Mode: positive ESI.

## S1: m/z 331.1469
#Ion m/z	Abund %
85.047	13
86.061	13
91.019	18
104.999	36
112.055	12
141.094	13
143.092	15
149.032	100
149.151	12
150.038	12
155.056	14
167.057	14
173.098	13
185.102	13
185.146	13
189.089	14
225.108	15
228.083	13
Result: By mass alone: 143.092 C5H11N4O+, 86.061 C4H8NO+. Observed at 2.1 min.

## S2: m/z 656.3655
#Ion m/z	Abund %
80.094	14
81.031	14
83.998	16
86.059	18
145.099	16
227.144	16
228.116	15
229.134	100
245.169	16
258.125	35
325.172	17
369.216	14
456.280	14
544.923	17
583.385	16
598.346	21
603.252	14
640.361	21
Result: By mass alone: 86.059 C4H8NO+. Observed at 4.3 min.

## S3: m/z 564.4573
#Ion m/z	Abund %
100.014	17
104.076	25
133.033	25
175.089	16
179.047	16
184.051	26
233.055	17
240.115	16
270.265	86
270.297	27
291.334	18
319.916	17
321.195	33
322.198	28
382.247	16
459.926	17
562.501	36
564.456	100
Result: Not annotated. Observed at 6.2 min.

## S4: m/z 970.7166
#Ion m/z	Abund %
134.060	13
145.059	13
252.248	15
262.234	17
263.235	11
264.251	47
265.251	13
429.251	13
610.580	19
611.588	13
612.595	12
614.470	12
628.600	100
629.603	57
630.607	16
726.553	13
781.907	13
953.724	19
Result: Likely the lipid Hex2Cer 42:3;O2 (C54H99NO13, [M+H]+). Observed at 6.3 min.
Fragment ions: 134.060: C8H8NO+; 263.235: C18H31O+; 265.251: C18H33O+; 429.251: C25H35NO5+•; 610.580: C38H76NO4+; 612.595: C38H78NO4+; 628.600: C42H78NO2+; 629.603: C39H81O5+; 726.553: C41H76NO9+

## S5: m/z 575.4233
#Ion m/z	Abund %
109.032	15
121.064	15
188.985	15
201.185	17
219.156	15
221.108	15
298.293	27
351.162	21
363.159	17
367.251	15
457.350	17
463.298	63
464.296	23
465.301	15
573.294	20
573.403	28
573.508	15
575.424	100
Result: No confident match or formula. Observed at 6.7 min.

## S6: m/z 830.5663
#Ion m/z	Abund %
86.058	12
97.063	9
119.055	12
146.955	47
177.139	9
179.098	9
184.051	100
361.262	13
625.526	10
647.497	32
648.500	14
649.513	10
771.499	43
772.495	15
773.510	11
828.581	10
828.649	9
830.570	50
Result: Best ion formula, uncertain: C46H82NNaO8P+. Observed at 7.0 min.
Fragment ions: 97.063: C4H10NaO+; 771.499: C43H73NaO8P+ (loss of C3H9N); 773.510: C43H75NaO8P+ (loss of C3H7N); 830.570: precursor

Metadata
Organism or sample type: Homo sapiens
Acquired on: maXis
Material: sputum
Method: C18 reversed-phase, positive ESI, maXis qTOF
Study: Cross Sectional CF Sputum Samples
